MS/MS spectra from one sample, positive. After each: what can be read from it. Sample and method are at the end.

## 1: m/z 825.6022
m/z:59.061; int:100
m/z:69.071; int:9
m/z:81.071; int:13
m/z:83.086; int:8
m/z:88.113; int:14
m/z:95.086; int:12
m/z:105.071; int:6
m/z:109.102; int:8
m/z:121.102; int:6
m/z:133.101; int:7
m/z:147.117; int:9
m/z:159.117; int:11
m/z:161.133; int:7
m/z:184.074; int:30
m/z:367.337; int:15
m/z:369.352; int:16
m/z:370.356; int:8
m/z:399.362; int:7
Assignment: By mass alone: 133.101 C10H13+, 121.102 C9H13+, 109.102 C8H13+, 105.071 C8H9+, 95.086 C7H11+, 88.113 C5H14N+, 83.086 C6H11+, 81.071 C6H9+, 69.071 C5H9+, 59.061 C2H7N2+. Elutes at 15.2 min.

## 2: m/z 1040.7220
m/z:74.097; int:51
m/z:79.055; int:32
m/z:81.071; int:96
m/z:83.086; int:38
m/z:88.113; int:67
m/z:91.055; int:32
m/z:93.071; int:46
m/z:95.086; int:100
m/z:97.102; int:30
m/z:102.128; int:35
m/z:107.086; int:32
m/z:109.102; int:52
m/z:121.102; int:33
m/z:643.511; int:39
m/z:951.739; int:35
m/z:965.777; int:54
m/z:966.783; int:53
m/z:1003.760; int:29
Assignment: By mass alone: 121.102 C9H13+, 109.102 C8H13+, 107.086 C8H11+, 102.128 C6H16N+, 97.102 C7H13+, 95.086 C7H11+, 93.071 C7H9+, 91.055 C7H7+, 88.113 C5H14N+, 83.086 C6H11+, 81.071 C6H9+, 79.055 C6H7+, 74.097 C4H12N+. Elutes at 15.2 min.

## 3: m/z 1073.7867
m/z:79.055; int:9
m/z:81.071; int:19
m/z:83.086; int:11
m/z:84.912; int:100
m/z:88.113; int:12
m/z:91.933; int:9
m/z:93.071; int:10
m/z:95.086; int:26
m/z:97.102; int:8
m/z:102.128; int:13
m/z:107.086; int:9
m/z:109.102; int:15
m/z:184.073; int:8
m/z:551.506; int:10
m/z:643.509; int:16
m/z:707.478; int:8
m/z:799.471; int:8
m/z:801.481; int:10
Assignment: By mass alone: 109.102 C8H13+, 107.086 C8H11+, 102.128 C6H16N+, 97.102 C7H13+, 95.086 C7H11+, 93.071 C7H9+, 88.113 C5H14N+, 83.086 C6H11+, 81.071 C6H9+, 79.055 C6H7+. Elutes at 15.2 min.

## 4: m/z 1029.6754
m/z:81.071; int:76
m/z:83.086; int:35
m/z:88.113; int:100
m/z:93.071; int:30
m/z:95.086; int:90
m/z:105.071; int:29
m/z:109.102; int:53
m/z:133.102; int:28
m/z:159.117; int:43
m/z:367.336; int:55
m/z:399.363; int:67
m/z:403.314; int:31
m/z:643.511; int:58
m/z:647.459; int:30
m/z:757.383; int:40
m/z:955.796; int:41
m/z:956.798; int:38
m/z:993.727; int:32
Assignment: By mass alone: 159.117 C12H15+, 133.102 C10H13+, 109.102 C8H13+, 105.071 C8H9+, 95.086 C7H11+, 93.071 C7H9+, 88.113 C5H14N+, 83.086 C6H11+, 81.071 C6H9+. Elutes at 15.2 min.

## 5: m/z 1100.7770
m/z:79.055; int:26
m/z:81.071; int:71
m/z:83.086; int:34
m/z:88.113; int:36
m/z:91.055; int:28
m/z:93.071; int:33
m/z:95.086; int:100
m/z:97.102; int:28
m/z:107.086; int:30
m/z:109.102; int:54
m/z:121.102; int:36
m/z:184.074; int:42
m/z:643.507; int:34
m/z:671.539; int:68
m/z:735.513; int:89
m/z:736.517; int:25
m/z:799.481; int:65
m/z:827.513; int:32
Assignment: By mass alone: 121.102 C9H13+, 109.102 C8H13+, 107.086 C8H11+, 97.102 C7H13+, 95.086 C7H11+, 93.071 C7H9+, 91.055 C7H7+, 88.113 C5H14N+, 83.086 C6H11+, 81.071 C6H9+, 79.055 C6H7+. Elutes at 15.3 min.

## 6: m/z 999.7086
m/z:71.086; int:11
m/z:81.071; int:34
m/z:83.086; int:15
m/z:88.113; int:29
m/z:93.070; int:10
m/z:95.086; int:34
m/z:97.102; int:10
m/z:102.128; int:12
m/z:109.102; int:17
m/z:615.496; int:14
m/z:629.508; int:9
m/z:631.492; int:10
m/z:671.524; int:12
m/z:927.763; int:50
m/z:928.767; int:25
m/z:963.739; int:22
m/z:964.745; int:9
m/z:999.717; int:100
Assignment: Losses from the precursor: HCl to 963.739. By mass alone: 109.102 C8H13+, 102.128 C6H16N+, 97.102 C7H13+, 95.086 C7H11+, 93.070 C7H9+, 88.113 C5H14N+, 83.086 C6H11+, 81.071 C6H9+, 71.086 C5H11+. Elutes at 15.3 min.

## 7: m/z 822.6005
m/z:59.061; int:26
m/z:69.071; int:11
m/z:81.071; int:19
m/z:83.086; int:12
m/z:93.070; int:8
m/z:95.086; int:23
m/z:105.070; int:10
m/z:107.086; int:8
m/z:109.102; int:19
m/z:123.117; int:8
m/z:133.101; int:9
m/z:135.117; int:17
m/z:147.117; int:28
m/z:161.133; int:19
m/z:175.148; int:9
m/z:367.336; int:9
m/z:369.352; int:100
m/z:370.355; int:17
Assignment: Best ion formula, uncertain: C47H85NO8P+. This spectrum alone may not be enough to confirm it. Elutes at 15.4 min.
Peak formulas, by exact mass: 69.071: C5H9+ | 81.071: C6H9+ | 83.086: C6H11+ | 93.070: C7H9+ | 95.086: C7H11+ | 105.070: C8H9+ | 107.086: C8H11+ | 109.102: C8H13+ | 123.117: C9H15+ | 133.101: C10H13+ | 135.117: C10H15+ | 147.117: C11H15+ | 161.133: C12H17+ | 175.148: C13H19+ | 367.336: C27H43+ | 369.352: C27H45+

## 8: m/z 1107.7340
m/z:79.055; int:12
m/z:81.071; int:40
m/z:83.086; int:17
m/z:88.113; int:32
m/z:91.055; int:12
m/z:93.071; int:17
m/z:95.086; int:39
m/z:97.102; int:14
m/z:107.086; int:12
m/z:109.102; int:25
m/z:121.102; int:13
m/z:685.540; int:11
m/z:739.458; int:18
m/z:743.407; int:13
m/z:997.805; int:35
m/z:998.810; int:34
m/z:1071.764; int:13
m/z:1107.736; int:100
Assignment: Losses from the precursor: HCl to 1071.764. By mass alone: 121.102 C9H13+, 109.102 C8H13+, 107.086 C8H11+, 97.102 C7H13+, 95.086 C7H11+, 93.071 C7H9+, 91.055 C7H7+, 88.113 C5H14N+, 83.086 C6H11+, 81.071 C6H9+, 79.055 C6H7+. Elutes at 15.4 min.

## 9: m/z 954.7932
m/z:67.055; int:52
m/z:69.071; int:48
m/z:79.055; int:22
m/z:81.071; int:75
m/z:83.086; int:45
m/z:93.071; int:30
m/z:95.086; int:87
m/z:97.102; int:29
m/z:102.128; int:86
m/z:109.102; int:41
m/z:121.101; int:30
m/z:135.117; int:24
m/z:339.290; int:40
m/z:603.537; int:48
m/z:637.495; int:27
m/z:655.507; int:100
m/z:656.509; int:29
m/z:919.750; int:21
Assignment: By mass alone: 135.117 C10H15+, 121.101 C9H13+, 109.102 C8H13+, 102.128 C6H16N+, 97.102 C7H13+, 95.086 C7H11+, 93.071 C7H9+, 83.086 C6H11+, 81.071 C6H9+, 79.055 C6H7+, 69.071 C5H9+, 67.055 C5H7+. Elutes at 15.4 min.

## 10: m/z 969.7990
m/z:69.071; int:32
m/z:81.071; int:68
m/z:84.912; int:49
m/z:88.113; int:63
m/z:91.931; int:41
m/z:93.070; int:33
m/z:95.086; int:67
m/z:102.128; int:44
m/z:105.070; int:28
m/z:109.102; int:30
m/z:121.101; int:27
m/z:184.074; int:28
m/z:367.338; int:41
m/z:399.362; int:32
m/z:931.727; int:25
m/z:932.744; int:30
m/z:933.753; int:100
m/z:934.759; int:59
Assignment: By mass alone: 121.101 C9H13+, 109.102 C8H13+, 105.070 C8H9+, 102.128 C6H16N+, 95.086 C7H11+, 93.070 C7H9+, 88.113 C5H14N+, 81.071 C6H9+, 69.071 C5H9+. Elutes at 15.4 min.

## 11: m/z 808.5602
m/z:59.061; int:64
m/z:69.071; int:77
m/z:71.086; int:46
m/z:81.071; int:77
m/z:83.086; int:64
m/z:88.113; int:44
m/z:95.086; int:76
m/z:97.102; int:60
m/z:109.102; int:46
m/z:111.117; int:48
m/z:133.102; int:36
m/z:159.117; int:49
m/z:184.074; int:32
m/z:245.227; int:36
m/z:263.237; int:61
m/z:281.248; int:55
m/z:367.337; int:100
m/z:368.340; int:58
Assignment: By mass alone: 159.117 C12H15+, 133.102 C10H13+, 111.117 C8H15+, 109.102 C8H13+, 97.102 C7H13+, 95.086 C7H11+, 88.113 C5H14N+, 83.086 C6H11+, 81.071 C6H9+, 71.086 C5H11+, 69.071 C5H9+, 59.061 C2H7N2+. Elutes at 15.5 min.

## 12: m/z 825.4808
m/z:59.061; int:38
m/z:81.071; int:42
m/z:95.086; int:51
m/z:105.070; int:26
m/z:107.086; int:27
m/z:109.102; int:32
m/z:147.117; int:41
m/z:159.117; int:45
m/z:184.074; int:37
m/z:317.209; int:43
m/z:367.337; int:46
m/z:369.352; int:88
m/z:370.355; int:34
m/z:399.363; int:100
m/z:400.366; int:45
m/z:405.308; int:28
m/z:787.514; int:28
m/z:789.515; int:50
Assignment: By mass alone: 159.117 C12H15+, 147.117 C11H15+, 109.102 C8H13+, 107.086 C8H11+, 105.070 C8H9+, 95.086 C7H11+, 81.071 C6H9+, 59.061 C2H7N2+. Elutes at 15.5 min.

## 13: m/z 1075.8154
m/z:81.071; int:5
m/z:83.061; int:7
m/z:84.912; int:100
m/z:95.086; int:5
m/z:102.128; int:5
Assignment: By mass alone: 102.128 C6H16N+, 83.061 C4H7N2+. Elutes at 15.5 min.

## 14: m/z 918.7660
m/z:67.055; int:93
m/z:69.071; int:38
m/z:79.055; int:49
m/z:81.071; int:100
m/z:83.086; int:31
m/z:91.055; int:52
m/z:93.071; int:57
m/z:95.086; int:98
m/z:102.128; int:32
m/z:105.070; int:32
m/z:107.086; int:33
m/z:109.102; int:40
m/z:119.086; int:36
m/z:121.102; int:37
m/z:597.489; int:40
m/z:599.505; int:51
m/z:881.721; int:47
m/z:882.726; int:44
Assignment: By mass alone: 121.102 C9H13+, 119.086 C9H11+, 109.102 C8H13+, 107.086 C8H11+, 105.070 C8H9+, 102.128 C6H16N+, 95.086 C7H11+, 93.071 C7H9+, 91.055 C7H7+, 83.086 C6H11+, 81.071 C6H9+, 79.055 C6H7+, 69.071 C5H9+, 67.055 C5H7+. Elutes at 15.5 min.

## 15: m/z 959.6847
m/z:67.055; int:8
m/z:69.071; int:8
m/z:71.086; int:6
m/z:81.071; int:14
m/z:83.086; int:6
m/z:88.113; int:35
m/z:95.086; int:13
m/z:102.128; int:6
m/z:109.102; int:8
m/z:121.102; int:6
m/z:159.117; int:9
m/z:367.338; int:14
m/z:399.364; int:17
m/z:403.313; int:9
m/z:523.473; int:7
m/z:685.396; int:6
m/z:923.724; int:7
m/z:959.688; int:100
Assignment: By mass alone: 159.117 C12H15+, 121.102 C9H13+, 109.102 C8H13+, 102.128 C6H16N+, 95.086 C7H11+, 88.113 C5H14N+, 83.086 C6H11+, 81.071 C6H9+, 71.086 C5H11+, 69.071 C5H9+, 67.055 C5H7+. Elutes at 15.6 min.

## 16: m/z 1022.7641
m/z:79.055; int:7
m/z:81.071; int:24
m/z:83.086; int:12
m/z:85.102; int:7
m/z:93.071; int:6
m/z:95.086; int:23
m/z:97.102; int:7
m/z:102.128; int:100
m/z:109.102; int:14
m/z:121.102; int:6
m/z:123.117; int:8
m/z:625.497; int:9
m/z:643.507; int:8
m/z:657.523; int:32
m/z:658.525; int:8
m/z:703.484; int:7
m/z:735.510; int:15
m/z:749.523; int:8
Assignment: By mass alone: 123.117 C9H15+, 121.102 C9H13+, 109.102 C8H13+, 102.128 C6H16N+, 97.102 C7H13+, 95.086 C7H11+, 93.071 C7H9+, 85.102 C6H13+, 83.086 C6H11+, 81.071 C6H9+, 79.055 C6H7+. Elutes at 15.6 min.

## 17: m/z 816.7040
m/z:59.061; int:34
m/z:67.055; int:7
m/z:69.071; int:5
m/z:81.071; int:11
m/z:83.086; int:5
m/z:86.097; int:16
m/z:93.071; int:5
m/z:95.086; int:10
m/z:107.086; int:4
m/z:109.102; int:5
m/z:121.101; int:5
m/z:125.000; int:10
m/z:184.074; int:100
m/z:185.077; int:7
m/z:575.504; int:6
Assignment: Likely the lipid SM 42:1;O2 (C47H95N2O6P, [M+H]+). The selected precursor is its M+1 isotope peak. Elutes at 15.6 min.

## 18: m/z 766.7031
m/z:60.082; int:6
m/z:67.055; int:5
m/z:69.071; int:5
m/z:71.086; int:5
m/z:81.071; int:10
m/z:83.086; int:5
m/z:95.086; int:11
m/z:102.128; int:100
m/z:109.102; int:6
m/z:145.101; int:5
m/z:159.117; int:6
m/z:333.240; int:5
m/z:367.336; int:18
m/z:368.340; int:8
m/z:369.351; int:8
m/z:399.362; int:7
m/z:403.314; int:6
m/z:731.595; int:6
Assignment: By mass alone: 109.102 C8H13+, 102.128 C6H16N+, 95.086 C7H11+, 81.071 C6H9+, 60.082 C3H10N+. Elutes at 15.7 min.

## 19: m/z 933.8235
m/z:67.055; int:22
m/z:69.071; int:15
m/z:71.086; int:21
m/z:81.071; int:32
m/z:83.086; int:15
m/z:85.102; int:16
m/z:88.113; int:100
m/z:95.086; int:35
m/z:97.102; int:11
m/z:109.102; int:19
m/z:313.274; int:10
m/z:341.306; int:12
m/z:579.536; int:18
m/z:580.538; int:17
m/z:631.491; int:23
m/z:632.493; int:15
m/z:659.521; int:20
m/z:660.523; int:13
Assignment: By mass alone: 109.102 C8H13+, 97.102 C7H13+, 95.086 C7H11+, 88.113 C5H14N+, 85.102 C6H13+, 83.086 C6H11+, 81.071 C6H9+, 71.086 C5H11+, 69.071 C5H9+, 67.055 C5H7+. Elutes at 15.8 min.

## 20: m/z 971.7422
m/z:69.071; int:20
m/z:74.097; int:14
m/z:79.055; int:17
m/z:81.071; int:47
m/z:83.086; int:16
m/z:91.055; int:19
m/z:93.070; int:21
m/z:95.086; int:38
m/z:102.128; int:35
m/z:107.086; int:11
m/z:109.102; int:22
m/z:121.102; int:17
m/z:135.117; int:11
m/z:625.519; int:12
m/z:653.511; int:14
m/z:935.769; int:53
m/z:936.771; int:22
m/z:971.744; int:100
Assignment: Losses from the precursor: HCl to 935.769. By mass alone: 135.117 C10H15+, 121.102 C9H13+, 109.102 C8H13+, 107.086 C8H11+, 102.128 C6H16N+, 95.086 C7H11+, 93.070 C7H9+, 91.055 C7H7+, 83.086 C6H11+, 81.071 C6H9+, 79.055 C6H7+, 74.097 C4H12N+, 69.071 C5H9+. Elutes at 15.8 min.

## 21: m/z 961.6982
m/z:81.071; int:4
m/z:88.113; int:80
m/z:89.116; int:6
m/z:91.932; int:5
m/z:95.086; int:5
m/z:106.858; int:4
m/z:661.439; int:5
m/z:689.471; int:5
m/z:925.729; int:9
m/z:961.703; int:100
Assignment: Losses from the precursor: HCl to 925.729. By mass alone: 95.086 C7H11+, 88.113 C5H14N+. Elutes at 15.9 min.

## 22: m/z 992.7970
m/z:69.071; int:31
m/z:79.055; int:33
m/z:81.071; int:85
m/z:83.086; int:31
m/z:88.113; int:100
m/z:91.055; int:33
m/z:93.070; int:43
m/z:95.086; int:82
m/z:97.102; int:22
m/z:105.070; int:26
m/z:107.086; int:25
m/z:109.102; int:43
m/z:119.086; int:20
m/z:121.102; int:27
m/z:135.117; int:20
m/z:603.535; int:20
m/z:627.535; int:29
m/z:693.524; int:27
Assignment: Best ion formula, uncertain: C60H107NNaO8+. Another ion of the same compound would help confirm this. Elutes at 15.9 min.
Peak formulas, by exact mass: 69.071: C5H9+ | 79.055: C6H7+ | 81.071: C6H9+ | 83.086: C6H11+ | 88.113: C5H14N+ | 91.055: C7H7+ | 93.070: C7H9+ | 95.086: C7H11+ | 97.102: C7H13+ | 105.070: C8H9+ | 107.086: C8H11+ | 109.102: C8H13+ | 119.086: C9H11+ | 121.102: C9H13+ | 135.117: C10H15+ | 693.524: C40H71NO8+•

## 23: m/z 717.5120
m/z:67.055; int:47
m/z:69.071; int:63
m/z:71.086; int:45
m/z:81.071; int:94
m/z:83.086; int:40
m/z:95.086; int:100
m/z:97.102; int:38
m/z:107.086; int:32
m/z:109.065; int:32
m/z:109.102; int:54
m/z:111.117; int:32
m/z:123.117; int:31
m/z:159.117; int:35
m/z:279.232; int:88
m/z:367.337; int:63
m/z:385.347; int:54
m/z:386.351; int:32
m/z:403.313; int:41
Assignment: By mass alone: 159.117 C12H15+, 123.117 C9H15+, 111.117 C8H15+, 109.102 C8H13+, 107.086 C8H11+, 97.102 C7H13+, 95.086 C7H11+, 83.086 C6H11+, 81.071 C6H9+, 71.086 C5H11+, 69.071 C5H9+, 67.055 C5H7+. Elutes at 15.9 min.

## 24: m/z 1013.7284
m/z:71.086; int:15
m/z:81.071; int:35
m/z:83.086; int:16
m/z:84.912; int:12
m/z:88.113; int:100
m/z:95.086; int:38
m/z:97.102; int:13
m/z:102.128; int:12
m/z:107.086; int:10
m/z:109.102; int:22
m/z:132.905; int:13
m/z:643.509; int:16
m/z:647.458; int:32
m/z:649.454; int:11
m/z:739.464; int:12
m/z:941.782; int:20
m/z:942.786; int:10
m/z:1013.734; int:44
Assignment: By mass alone: 109.102 C8H13+, 107.086 C8H11+, 102.128 C6H16N+, 97.102 C7H13+, 95.086 C7H11+, 88.113 C5H14N+, 83.086 C6H11+, 81.071 C6H9+, 71.086 C5H11+. Elutes at 16.0 min.

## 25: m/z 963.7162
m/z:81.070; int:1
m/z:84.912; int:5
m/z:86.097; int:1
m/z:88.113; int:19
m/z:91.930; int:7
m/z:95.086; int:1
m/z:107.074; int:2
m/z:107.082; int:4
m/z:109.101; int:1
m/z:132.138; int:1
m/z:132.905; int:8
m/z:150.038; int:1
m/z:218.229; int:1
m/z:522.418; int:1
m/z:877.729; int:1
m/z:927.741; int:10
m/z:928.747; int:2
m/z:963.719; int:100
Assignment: Losses from the precursor: HCl to 927.741. By mass alone: 132.138 C7H18NO+, 95.086 C7H11+, 88.113 C5H14N+, 86.097 C5H12N+, 81.070 C6H9+. Elutes at 16.2 min.

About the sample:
Source: Homo sapiens
Acquired on: Q-Exactive
Preparation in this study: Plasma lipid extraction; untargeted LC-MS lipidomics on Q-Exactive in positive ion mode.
Material: plasma
Method: positive mode LC-MS, Q-Exactive
Clinical group: normal control
Project: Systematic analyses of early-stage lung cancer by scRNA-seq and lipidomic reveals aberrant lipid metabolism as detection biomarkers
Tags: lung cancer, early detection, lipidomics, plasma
